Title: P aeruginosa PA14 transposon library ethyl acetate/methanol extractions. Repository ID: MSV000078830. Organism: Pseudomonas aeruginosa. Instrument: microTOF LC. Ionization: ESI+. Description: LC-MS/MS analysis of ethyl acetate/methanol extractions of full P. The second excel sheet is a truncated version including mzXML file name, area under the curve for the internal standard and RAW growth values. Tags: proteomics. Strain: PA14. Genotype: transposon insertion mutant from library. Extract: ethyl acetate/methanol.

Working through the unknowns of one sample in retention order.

{"id": "S1", "precursor": 477.2418, "rt_sec": 125, "peak_list": {"86.1005": 6, "147.0723": 6, "150.0535": 15, "151.0656": 26, "152.0635": 9, "157.0968": [19, "C7H13N2O2+"], "168.0651": [15, "C8H10NO3+"], "169.0675": 7, "176.0381": [5, "C6H10NO3S+"], "185.0904": [13, "C8H13N2O3+"], "188.0358": 5, "197.1252": [7, "C5H17N4O4+"], "198.1377": 6, "210.1180": 6, "211.1475": [7, "C16H19+"], "214.0550": [25, "C9H12NO3S+"], "215.0554": 5, "229.1559": 100, "230.1533": [16, "C15H20NO+"], "237.1251": 7, "244.1077": [5, "C13H14N3O2+"], "249.0952": 26, "263.0648": 10, "264.1438": 5, "298.1461": 5, "376.1842": [6, "C19H26N3O5+"], "378.1309": [20, "C14H24N3O7S+ (loss of C6H13N)"], "394.0956": 5}}
Call: Ion C20H37N4O7S+, likely [M+H]+ of C20H36N4O7S; structure open. A better scan would help confirm this.
Possible structures for C20H36N4O7S [M+H]+ (probability): 7% CCC(C)C(NC(=O)C1CCCN1C(=O)C(CCS(C)=O)NC(=O)C(N)C(C)O)C(=O)O (in silico); 3% CC(C)CC(NC(=O)C1CCCN1C(=O)C(CCS(C)=O)NC(=O)C(N)C(C)O)C(=O)O (in silico); 90% other

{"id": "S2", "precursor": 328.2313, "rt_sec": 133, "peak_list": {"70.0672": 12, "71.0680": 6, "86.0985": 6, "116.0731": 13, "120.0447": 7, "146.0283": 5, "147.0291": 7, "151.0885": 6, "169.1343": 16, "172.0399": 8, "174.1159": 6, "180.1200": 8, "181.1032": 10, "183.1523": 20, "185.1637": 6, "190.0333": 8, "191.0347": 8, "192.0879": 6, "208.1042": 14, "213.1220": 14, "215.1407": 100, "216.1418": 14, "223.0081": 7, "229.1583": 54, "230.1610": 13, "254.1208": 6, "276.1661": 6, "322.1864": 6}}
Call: Tentative composition C14H34NO7+. This spectrum alone may not be enough to confirm it. Some main peaks are unassigned, so the spectrum may be mixed.

{"id": "S3", "precursor": 585.3387, "rt_sec": 136, "peak_list": {"84.0448": [8, "C4H6NO+"], "101.0749": 13, "115.0817": 15, "118.0860": [15, "C5H12NO2+"], "157.0632": 10, "183.1493": [22, "C10H19N2O+"], "195.0818": 12, "198.1235": [8, "C9H16N3O2+"], "211.1495": 35, "213.0960": 14, "226.1210": 100, "227.1237": 12, "229.1215": 12, "240.0948": [9, "C5H14N5O6+"], "258.1066": [17, "C10H16N3O5+"], "339.2081": [12, "C21H27N2O2+"], "355.1673": [29, "C20H23N2O4+"], "356.1688": 11, "357.1777": 35, "358.1650": [9, "C20H24NO5+"], "373.1795": 11, "375.1996": 11, "454.2347": [13, "C25H32N3O5+"], "455.2171": [13, "C25H31N2O6+"], "468.2411": 13, "472.2418": [62, "C25H34N3O6+"], "473.2574": [9, "C28H33N4O3+"], "585.3312": 17}}
Call: Tentative composition C30H45N6O6+.
Possible structures for C30H44N6O6 [M+H]+ (probability): 22% CCC(C)C1NC(=O)C2CCCN2C(=O)CNC(=O)C(C)NC(=O)C(Cc2ccccc2)NC(=O)C(C(C)C)NC1=O; 78% other

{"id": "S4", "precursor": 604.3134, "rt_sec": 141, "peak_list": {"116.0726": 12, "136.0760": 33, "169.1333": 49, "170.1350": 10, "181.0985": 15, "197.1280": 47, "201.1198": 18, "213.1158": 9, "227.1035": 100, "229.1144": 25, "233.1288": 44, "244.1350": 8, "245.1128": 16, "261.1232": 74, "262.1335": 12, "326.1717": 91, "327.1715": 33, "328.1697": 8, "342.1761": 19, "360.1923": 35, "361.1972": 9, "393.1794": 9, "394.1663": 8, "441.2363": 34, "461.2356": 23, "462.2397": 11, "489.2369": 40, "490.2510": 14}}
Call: Tentative composition C29H43N6O8+. What was isolated is the M+1 isotope of that ion.

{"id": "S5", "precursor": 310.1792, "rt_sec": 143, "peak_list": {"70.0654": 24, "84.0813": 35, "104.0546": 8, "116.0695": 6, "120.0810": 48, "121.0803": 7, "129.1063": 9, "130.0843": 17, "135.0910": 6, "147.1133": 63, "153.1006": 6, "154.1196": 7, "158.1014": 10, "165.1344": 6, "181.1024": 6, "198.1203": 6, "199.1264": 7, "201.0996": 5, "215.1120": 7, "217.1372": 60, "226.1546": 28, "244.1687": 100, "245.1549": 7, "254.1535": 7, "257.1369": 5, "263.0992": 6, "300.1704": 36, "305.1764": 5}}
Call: Tentative composition C15H24N3O4+. This spectrum alone may not be enough to confirm it.

{"id": "S6", "precursor": 558.3422, "rt_sec": 163, "peak_list": {"70.0628": 2, "166.0949": 2, "171.1504": [6, "C9H19N2O+"], "173.0905": 2, "184.1463": 2, "195.1139": [6, "C10H15N2O2+"], "197.1313": [6, "C15H17+"], "199.1437": 4, "200.1524": 2, "201.1184": 3, "229.1582": [7, "C16H21O+"], "230.1528": [4, "C15H20NO+"], "245.1213": 3, "247.1070": 3, "263.1409": 87, "264.1462": 10, "326.2065": 4, "327.2134": 4, "345.1818": 3, "360.1924": [100, "C19H26N3O4+"], "361.1952": 21, "362.2089": 2, "418.8814": 3, "463.3932": 2}}
Call: Tentative composition C28H44N7O5+. Another ion of the same compound would help confirm this.

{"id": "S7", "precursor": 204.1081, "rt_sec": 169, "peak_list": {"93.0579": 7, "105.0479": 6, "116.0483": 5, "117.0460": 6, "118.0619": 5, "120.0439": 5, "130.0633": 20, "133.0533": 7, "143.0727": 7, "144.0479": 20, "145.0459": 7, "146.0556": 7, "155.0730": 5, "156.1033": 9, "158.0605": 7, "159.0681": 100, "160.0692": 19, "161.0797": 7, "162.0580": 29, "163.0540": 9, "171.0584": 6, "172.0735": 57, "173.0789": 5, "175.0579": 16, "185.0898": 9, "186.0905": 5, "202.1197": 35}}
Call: Likely calcium adduct ion: CaC11H18N+.

{"id": "S8", "precursor": 1001.5366, "rt_sec": 173, "peak_list": {"155.0838": [14, "C12H11+"], "183.1520": 26, "230.1153": 83, "231.1155": 12, "233.1280": 16, "234.1329": 7, "240.1684": 8, "245.1253": 8, "252.1354": 18, "261.1241": 24, "268.1697": 8, "337.2233": 100, "338.2296": 22, "365.2168": 51, "366.2174": 11, "390.1829": 13, "399.2004": 12, "408.1902": 17, "476.2479": 8, "505.2320": 7, "528.2761": 13, "562.2637": 11, "594.3225": 71, "595.3260": 18, "596.3275": 9, "744.4146": 7, "745.4127": 8, "772.3959": 11}}
Call: Tentative composition C47H73N10O14+. This spectrum alone may not be enough to confirm it.
Possible structures for C47H72N10O14 [M+H]+ (probability): 19% CC(C)CC(NC(=O)C(NC(=O)C1CCCN1C(=O)C(CCC(=O)O)NC(=O)C(CCC(N)=O)NC(=O)C(N)Cc1ccc(O)cc1)C(C)C)C(=O)NCC(=O)N1CCCC1C(=O)NC(C(=O)O)C(C)C; 81% other

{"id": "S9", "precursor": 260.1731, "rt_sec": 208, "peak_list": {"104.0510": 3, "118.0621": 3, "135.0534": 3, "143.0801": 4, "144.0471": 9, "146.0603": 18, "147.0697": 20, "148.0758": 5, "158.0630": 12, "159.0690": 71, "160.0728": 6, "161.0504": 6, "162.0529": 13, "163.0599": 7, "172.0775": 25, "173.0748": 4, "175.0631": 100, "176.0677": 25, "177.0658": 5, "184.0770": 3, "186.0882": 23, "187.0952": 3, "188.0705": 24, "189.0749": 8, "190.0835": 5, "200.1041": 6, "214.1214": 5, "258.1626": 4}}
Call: Likely calcium adduct ion: CaC15H26N+. A better scan would help confirm this.

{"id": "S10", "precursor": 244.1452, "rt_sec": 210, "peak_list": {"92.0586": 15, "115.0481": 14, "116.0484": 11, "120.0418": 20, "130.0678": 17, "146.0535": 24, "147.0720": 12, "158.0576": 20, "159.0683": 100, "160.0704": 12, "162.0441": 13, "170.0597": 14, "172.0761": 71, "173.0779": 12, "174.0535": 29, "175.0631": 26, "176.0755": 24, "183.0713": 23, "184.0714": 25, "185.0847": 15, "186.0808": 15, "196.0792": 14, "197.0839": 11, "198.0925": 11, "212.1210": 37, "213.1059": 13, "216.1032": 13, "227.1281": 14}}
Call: Tentative composition C14H18N3O+.

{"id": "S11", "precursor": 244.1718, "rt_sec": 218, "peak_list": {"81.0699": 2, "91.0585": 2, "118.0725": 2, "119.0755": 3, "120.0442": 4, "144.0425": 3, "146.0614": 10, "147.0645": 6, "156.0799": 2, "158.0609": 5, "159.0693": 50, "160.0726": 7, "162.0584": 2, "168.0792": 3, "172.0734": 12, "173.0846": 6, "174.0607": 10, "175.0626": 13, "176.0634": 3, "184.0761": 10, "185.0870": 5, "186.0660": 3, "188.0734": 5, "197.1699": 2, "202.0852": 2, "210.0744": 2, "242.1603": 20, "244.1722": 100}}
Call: Ion C16H22NO+, likely [M+H]+ of C16H21NO; structure open.

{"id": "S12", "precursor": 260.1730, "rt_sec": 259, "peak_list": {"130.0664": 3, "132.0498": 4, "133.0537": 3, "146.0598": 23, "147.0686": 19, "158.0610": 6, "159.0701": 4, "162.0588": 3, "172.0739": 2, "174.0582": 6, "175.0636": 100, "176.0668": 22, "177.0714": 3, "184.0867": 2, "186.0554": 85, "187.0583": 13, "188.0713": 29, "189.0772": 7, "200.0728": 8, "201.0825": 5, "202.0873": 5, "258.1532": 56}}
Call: Likely calcium adduct ion: CaC15H26N+. A better scan would help confirm this.

{"id": "S13", "precursor": 651.4100, "rt_sec": 281, "peak_list": {"71.0530": 6, "83.0474": [7, "C5H7O+"], "85.0249": 9, "107.0828": 5, "113.0605": [5, "C6H9O2+"], "115.0754": [4, "C6H11O2+"], "129.1201": 5, "135.1189": 29, "136.1202": 11, "147.0642": [6, "C6H11O4+"], "153.1271": [100, "C10H17O+"], "154.1315": 11, "157.0492": [8, "C7H9O4+"], "171.0669": [7, "C8H11O4+"], "171.1385": [90, "C10H19O2+"], "172.1400": 8, "189.1474": [19, "C10H21O3+"], "190.1536": 6, "201.0710": [7, "C16H9+"], "239.0912": [23, "C12H15O5+"], "257.1050": 12, "275.1073": [7, "C19H15O2+"], "277.9411": 5, "293.1298": [6, "C23H17+"], "376.9873": 5, "387.0155": 6, "389.6784": 5, "550.1096": 6}}
Call: Tentative composition C36H59O10+. A better scan would help confirm this.

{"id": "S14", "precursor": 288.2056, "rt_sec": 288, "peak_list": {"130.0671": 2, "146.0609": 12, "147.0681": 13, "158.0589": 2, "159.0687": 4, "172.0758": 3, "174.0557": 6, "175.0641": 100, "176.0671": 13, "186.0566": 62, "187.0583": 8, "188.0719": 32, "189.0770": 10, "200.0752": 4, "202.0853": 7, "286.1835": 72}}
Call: Likely calcium adduct ion: CaC17H30N+.

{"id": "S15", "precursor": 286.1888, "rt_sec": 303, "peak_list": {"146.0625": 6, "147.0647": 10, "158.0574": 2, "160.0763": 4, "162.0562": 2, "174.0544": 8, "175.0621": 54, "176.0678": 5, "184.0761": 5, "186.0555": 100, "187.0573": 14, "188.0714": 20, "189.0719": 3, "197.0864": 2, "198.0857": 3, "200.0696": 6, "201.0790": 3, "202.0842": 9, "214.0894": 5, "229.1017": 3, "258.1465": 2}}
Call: Likely calcium adduct ion: CaC15H29NNa+.

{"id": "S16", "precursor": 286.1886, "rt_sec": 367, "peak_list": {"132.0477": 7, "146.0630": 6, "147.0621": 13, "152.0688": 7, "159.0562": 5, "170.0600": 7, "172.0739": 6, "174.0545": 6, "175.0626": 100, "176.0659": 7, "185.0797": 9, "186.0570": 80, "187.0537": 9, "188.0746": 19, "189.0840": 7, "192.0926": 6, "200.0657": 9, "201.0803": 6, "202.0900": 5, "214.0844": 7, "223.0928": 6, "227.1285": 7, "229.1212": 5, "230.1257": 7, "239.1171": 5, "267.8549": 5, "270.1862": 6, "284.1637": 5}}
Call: Likely calcium adduct ion: CaC17H28N+. A better scan would help confirm this.

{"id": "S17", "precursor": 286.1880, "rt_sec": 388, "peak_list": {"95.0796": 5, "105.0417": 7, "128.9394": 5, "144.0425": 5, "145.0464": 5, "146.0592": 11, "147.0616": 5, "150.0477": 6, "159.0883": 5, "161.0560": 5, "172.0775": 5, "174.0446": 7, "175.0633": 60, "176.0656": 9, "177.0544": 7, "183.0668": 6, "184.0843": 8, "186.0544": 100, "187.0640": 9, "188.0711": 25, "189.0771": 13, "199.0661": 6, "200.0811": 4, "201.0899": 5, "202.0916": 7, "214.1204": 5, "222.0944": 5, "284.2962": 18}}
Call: Likely calcium adduct ion: CaC17H28N+. A better scan would help confirm this.

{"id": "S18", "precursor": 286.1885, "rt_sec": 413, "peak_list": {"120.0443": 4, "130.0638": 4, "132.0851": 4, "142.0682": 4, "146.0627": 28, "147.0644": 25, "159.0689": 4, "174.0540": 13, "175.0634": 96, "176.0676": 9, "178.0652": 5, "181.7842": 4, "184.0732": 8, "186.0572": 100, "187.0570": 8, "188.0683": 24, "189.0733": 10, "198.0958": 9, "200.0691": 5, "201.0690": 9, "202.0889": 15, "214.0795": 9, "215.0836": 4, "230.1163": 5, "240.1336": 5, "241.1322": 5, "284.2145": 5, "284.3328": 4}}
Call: Likely calcium adduct ion: CaC15H29NNa+.

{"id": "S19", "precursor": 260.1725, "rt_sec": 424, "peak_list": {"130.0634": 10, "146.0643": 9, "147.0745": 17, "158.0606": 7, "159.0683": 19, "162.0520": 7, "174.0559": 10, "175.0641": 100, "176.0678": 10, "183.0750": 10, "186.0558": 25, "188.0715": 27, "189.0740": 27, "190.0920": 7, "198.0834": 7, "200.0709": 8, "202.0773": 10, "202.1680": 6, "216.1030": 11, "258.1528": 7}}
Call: Likely calcium adduct ion: CaC15H26N+. A better scan would help confirm this.
